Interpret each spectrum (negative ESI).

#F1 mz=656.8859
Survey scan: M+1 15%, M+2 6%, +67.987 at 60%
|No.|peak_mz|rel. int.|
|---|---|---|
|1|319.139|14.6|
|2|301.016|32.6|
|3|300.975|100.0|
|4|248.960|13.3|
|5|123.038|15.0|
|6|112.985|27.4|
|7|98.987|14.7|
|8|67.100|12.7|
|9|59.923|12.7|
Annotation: Likely inorganic or metal-containing ion. Eluted at 10.4 min. Energy setting: 40.

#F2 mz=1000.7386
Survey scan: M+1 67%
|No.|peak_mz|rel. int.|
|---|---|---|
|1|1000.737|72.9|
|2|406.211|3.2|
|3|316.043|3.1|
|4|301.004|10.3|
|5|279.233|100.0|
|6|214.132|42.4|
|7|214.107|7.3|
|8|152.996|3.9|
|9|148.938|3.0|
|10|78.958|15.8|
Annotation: Best ion formula, uncertain: C59H103NO9P-. Eluted at 10.4 min. Energy setting: 40.

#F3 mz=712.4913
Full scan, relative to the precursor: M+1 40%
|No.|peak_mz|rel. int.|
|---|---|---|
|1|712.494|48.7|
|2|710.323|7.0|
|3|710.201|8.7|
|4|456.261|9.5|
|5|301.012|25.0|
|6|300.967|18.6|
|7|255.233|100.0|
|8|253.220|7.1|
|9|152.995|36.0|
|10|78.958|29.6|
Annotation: Likely formula C39H72NO8P ([M-H]-, ion C39H71NO8P-). Eluted at 10.4 min. Energy setting: 40.

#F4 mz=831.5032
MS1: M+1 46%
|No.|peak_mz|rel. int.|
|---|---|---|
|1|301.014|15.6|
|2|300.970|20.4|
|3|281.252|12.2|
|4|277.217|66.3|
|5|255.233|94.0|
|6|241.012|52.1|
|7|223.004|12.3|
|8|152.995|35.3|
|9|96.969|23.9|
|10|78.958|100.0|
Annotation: Likely formula C43H77O13P ([M-H]-, ion C43H76O13P-). Eluted at 10.4 min. Energy setting: 40.

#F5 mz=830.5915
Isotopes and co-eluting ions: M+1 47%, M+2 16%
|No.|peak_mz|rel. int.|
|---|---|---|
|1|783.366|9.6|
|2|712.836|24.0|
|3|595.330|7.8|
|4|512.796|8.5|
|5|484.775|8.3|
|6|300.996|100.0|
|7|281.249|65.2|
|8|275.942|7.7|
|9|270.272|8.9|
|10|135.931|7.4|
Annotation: Best ion formula, uncertain: C45H85NO10P-. Eluted at 10.4 min. Energy setting: 40.

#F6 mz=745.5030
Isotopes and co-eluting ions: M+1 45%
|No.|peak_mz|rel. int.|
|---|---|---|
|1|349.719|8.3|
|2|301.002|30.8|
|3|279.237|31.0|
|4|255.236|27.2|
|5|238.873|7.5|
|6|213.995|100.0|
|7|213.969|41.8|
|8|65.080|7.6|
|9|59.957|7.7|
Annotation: The ion is C40H74O10P-. A better scan would help confirm this. Eluted at 10.4 min. Energy setting: 40.

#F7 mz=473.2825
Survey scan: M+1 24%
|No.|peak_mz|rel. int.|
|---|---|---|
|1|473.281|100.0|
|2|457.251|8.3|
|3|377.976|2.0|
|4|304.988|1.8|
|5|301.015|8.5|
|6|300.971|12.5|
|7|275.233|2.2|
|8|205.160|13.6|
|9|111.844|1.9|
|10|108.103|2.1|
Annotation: Best ion formula, uncertain: C28H42O4P-. A better scan would help confirm this. Eluted at 10.4 min. Energy setting: 40.

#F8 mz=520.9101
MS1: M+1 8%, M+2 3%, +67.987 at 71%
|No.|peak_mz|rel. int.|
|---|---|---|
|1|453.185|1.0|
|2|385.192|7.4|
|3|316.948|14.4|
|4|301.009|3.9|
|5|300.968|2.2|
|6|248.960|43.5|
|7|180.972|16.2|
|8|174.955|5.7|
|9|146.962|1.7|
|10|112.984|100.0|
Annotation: Likely inorganic or metal-containing ion. Eluted at 10.4 min. Energy setting: 40.

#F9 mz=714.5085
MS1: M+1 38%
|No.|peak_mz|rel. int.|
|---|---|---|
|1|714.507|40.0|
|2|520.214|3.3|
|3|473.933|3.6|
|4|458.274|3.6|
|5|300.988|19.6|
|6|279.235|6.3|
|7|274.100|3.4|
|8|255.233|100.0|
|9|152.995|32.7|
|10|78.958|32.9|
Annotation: The ion is C39H73NO8P-. A better scan would help confirm this. Eluted at 10.4 min. Energy setting: 40.

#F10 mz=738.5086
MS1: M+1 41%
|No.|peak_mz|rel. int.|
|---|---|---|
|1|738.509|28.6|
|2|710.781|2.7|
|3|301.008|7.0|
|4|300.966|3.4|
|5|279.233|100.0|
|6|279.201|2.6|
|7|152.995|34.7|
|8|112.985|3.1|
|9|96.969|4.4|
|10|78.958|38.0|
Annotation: Best ion formula, uncertain: C41H73NO8P-. A better scan would help confirm this. Eluted at 10.4 min. Energy setting: 40.

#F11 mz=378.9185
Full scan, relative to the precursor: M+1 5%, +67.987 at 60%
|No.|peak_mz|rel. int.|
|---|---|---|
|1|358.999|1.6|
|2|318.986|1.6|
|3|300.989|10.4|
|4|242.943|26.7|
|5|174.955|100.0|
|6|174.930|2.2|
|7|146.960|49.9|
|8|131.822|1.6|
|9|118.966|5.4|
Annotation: Likely inorganic or metal-containing ion. Eluted at 10.5 min. Energy setting: 40.

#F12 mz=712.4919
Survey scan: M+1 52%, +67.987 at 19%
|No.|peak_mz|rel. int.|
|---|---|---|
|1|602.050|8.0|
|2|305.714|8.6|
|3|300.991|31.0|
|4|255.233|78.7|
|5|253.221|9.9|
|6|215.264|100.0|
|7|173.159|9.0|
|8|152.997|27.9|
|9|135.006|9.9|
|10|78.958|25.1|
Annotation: Best ion formula, uncertain: C39H71NO8P-. Eluted at 10.5 min. Energy setting: 40.

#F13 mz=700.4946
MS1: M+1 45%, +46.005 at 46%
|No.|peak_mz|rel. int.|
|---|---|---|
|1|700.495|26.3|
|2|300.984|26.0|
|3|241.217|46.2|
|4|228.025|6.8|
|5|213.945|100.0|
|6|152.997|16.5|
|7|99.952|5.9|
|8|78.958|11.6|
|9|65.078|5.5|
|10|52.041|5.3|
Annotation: Best ion formula, uncertain: C38H71NO8P-. A better scan would help confirm this. Eluted at 10.5 min. Energy setting: 40.

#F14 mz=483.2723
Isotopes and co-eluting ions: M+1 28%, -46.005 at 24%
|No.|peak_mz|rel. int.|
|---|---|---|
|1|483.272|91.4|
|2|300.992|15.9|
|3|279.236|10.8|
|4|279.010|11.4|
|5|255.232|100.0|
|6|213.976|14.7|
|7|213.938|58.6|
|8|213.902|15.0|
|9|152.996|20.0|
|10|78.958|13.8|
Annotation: Best ion formula, uncertain: C22H44O9P-. Eluted at 10.5 min. Energy setting: 40.

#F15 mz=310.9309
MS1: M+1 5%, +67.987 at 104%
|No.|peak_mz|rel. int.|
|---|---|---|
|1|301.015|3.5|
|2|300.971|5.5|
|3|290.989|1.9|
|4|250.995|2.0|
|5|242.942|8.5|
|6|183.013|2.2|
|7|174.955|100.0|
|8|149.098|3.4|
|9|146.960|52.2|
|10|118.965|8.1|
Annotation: Likely inorganic or metal-containing ion. Eluted at 10.5 min. Energy setting: 40.

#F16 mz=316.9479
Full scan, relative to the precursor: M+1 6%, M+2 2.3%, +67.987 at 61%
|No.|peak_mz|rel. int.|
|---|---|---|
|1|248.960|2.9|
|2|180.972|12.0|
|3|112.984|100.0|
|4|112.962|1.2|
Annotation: Likely salt cluster ion: C5HO6F6Na2-. Eluted at 10.5 min. Energy setting: 40.

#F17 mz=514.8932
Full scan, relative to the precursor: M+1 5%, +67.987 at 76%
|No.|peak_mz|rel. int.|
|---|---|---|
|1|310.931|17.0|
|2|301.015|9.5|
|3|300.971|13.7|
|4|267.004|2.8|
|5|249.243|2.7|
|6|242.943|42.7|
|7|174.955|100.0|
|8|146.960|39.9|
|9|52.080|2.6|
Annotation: Likely inorganic or metal-containing ion. Eluted at 10.5 min. Energy setting: 40.

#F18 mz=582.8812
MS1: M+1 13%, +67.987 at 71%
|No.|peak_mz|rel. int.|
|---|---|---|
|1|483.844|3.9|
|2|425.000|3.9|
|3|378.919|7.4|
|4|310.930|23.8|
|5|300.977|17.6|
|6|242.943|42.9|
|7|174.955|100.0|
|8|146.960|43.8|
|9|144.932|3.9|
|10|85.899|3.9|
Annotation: Likely inorganic or metal-containing ion. Eluted at 10.5 min. Energy setting: 40.

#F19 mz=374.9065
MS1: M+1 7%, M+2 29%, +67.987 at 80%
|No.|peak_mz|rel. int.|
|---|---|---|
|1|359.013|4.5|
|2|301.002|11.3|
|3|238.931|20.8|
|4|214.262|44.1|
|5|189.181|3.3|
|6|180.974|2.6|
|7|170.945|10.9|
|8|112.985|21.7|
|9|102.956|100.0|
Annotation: Likely salt cluster ion: C5H5O10ClNa5-. A better scan would help confirm this. Eluted at 10.5 min. Energy setting: 40.

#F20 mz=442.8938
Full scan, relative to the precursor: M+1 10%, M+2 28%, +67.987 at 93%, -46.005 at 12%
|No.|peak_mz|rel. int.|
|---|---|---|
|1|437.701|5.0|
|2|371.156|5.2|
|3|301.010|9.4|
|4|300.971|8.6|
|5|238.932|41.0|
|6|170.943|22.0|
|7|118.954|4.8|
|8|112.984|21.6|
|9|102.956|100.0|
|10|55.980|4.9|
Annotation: Likely inorganic or metal-containing ion. Eluted at 10.5 min. Energy setting: 40.

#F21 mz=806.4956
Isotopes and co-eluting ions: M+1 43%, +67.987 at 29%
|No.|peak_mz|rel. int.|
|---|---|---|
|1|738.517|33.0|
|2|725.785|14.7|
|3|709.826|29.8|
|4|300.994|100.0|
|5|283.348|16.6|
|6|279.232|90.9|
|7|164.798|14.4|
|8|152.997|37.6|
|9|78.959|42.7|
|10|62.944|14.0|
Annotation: The ion is C42H74NNaO10P-. This ion alone may not settle the call. Eluted at 10.5 min. Energy setting: 40.

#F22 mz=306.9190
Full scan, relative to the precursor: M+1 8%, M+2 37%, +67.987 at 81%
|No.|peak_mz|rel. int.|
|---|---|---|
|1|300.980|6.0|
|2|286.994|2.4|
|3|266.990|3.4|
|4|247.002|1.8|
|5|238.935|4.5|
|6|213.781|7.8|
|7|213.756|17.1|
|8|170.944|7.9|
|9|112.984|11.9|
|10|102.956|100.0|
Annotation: Likely inorganic or metal-containing ion. Eluted at 10.5 min. Energy setting: 40.

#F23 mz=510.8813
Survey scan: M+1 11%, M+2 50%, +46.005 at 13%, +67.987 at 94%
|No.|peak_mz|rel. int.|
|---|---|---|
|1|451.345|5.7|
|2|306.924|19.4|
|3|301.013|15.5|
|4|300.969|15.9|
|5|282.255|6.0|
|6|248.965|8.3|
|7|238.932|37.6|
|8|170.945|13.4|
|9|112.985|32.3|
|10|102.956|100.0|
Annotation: Likely inorganic or metal-containing ion. Eluted at 10.5 min. Energy setting: 40.

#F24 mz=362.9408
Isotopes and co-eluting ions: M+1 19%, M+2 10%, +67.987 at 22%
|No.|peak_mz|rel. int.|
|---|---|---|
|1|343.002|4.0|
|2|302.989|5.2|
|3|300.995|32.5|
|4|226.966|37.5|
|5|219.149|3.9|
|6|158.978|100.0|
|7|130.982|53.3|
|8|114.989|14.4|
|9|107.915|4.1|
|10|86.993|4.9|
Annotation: Likely inorganic or metal-containing ion. Eluted at 10.5 min. Energy setting: 40.

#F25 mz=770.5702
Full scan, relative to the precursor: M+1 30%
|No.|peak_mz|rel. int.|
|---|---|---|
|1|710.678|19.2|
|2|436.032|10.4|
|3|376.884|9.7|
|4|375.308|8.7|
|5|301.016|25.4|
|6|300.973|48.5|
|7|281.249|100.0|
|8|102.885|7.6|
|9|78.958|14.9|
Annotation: Best ion formula, uncertain: C43H81NO8P-. Eluted at 10.5 min. Energy setting: 40.

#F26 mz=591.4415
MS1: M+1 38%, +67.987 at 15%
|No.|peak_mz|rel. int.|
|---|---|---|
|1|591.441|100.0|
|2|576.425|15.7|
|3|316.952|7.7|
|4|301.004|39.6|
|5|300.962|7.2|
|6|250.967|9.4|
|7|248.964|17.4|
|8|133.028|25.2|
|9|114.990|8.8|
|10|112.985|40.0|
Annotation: The ion is C39H59O4-. A better scan would help confirm this. Eluted at 10.5 min. Energy setting: 40.

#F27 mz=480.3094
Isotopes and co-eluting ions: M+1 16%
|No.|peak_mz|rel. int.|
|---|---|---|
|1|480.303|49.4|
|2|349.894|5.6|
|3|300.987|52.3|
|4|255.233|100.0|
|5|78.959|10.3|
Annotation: Best ion formula, uncertain: C23H47NO7P-. Eluted at 10.5 min. Energy setting: 40.

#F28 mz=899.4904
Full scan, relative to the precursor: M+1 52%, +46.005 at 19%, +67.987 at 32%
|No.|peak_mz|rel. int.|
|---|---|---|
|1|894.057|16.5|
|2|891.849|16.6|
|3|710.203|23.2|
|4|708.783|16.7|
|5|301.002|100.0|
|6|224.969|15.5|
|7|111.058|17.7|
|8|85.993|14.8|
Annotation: Likely the lipid PI 34:3 (C43H77O13P, [M-H+HCOONa]-). This ion alone may not settle the call. Eluted at 10.5 min. Energy setting: 40.

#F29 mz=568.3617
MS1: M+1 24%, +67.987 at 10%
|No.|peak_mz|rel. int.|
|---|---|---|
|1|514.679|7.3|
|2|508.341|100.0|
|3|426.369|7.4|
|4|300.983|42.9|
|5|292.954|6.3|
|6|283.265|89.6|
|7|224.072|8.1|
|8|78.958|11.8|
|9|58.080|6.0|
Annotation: The ion is C27H55NO9P-. A better scan would help confirm this. Eluted at 10.5 min. Energy setting: 40.

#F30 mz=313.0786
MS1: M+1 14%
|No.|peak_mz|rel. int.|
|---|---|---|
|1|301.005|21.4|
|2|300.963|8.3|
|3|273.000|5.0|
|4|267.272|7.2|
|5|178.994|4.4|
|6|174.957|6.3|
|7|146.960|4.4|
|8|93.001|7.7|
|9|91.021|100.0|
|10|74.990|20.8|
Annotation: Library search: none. Tentative formulas, best first: C12H14FN4O3S-, score 0.39. Eluted at 10.5 min. Energy setting: 40.

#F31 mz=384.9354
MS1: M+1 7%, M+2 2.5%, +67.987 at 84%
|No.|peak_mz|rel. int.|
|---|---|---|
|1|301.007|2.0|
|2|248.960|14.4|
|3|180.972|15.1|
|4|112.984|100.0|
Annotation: Likely salt cluster ion: C6O6F9Na2-. Eluted at 10.5 min. Energy setting: 40.

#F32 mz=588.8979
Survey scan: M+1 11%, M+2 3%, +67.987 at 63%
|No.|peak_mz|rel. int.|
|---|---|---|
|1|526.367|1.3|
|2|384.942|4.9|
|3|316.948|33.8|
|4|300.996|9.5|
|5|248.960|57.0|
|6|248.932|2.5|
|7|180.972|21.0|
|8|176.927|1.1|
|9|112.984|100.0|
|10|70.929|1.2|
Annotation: Likely inorganic or metal-containing ion. Eluted at 10.5 min. Energy setting: 40.

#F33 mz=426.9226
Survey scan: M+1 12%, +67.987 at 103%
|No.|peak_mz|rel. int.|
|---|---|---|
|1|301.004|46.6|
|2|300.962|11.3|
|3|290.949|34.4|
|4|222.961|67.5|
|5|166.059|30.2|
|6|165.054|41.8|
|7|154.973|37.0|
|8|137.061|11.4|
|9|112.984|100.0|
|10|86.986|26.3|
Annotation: Likely inorganic or metal-containing ion. Eluted at 10.5 min. Energy setting: 40.

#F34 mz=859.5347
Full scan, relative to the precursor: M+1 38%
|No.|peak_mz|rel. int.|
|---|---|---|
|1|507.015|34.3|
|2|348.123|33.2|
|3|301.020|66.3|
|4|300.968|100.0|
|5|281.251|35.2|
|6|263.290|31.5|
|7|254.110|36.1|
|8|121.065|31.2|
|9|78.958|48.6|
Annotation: Best ion formula, uncertain: C45H80O13P-. Eluted at 10.5 min. Energy setting: 40.

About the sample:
Sample origin: Triticum aestivum
Mass spectrometer: Thermo Q Exactive HF-X Orbitrap
Strain: Zhoumai 22
Extract: 80% methanol
Method: negative polarity, C18
Material: grain
This injection: cultivar: ZM22; chromatography: Reversed phase; Thermo Hypersil GOLD C18 (100 x 2.1mm, 1.9um)
Dataset: Comparative untargeted metabolomics analysis the wheat grains in cultivars zhengmai 7698 and zhoumai 22
Accession: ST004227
